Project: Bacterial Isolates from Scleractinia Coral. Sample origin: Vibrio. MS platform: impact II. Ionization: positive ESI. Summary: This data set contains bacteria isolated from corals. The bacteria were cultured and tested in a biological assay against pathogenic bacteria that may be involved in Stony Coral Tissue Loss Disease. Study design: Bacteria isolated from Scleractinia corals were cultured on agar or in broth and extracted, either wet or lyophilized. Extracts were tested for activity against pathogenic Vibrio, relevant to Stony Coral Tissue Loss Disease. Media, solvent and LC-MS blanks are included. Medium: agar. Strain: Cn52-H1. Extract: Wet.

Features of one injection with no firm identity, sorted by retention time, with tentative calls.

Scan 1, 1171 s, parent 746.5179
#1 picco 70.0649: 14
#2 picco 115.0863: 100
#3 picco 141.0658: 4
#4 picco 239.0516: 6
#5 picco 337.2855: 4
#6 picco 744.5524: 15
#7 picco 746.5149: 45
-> Ion formula probably C40H75NO9P+. What was isolated is the M+2 isotope of that ion.

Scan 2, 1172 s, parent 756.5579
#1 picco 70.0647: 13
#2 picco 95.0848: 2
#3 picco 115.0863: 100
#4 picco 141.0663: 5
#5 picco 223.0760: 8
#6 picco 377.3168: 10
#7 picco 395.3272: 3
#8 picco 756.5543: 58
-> Small ions: 115.0863 C5H11N2O+, 70.0647 C4H8N+. No confident formula. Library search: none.

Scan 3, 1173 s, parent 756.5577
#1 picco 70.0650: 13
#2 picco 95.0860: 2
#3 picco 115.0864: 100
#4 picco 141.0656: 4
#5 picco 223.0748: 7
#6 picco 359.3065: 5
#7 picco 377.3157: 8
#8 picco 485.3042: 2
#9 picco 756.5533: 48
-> Small ions: 115.0864 C5H11N2O+, 70.0650 C4H8N+. No confident formula. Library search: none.
